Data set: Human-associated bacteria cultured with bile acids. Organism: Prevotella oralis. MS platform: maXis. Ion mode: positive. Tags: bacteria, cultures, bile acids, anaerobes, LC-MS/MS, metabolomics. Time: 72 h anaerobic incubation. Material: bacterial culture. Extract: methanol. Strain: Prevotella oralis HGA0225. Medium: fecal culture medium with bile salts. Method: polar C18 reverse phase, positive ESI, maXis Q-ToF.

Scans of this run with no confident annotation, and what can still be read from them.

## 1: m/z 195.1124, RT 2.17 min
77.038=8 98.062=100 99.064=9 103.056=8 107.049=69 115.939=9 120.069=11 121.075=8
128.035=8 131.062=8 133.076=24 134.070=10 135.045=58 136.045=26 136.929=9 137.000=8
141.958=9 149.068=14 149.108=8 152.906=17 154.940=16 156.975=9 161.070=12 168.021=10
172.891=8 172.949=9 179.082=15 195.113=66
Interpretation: Ion formula probably C10H15N2O2+.

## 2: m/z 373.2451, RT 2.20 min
84.046=32 86.096=55[C5H12N+] 110.072=100[C5H8N3+] 119.065=12 129.092=12 130.051=16[C5H8NO3+] 132.103=11 141.104=12
147.077=39[C5H11N2O3+] 172.099=12[C11H12N2+•] 180.074=36 192.089=20[C10H12N2O2+•] 207.122=12 224.162=13[C11H20N4O+•] 227.176=16[C12H23N2O2+] 228.100=13[C11H16O5+•]
235.276=14 238.147=12[C16H18N2+•] 243.108=12[C9H15N4O4+] 243.133=28[C11H19N2O4+] 250.147=11 260.159=23 266.147=11 283.044=13
290.159=12 304.986=14 360.237=12 371.235=16
Interpretation: Ion formula probably C17H33N4O5+. This scan alone may not settle the call. Estimated probability 0.77.
Candidates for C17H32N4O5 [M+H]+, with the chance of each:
  0.17 Ile-Ile-Gln, CCC(C)C(N)C(=O)NC(C(=O)NC(CCC(N)=O)C(=O)O)C(C)CC
  0.08 Leu-Ile-Gln, CCC(C)C(NC(=O)C(N)CC(C)C)C(=O)NC(CCC(N)=O)C(=O)O
  0.08 Leu-Leu-Gln, CC(C)CC(N)C(=O)NC(CC(C)C)C(=O)NC(CCC(N)=O)C(=O)O
  0.05 Ile-Leu-Gln, CCC(C)C(N)C(=O)NC(CC(C)C)C(=O)NC(CCC(N)=O)C(=O)O
  0.62 none of these

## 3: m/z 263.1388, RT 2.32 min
77.042=24 84.081=45[C5H10N+] 86.060=32[C4H8NO+] 86.097=38[C5H12N+] 91.054=46[C7H7+] 103.054=18[C8H7+] 105.069=20 110.071=34
120.079=84 121.084=16 129.103=53[C6H13N2O+] 130.065=56[C9H8N+] 132.101=15[C6H14NO2+] 133.086=23 136.074=34 139.123=16[C8H15N2+]
141.104=28 143.081=24[C6H11N2O2+] 150.065=16 166.086=34[C9H12NO2+ loss of C5H7NO] 174.124=17 175.087=100[C10H11N2O+ loss of C4H8O2] 178.059=18 188.068=19
203.077=36 240.165=17 245.085=23 263.139=33[C14H19N2O3+ (precursor)]
Interpretation: C14H19N2O3+; most likely C14H18N2O3 as [M+H]+. No structure assigned. Estimated probability 0.82.
Candidates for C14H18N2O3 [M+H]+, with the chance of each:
  0.11 Methohexital, C=CCC1(C(C)C#CCC)C(=O)NC(=O)N(C)C1=O
  0.03 CC(CO)CN1C(=O)NC(=O)C1(C)c1ccccc1
  0.86 none of these
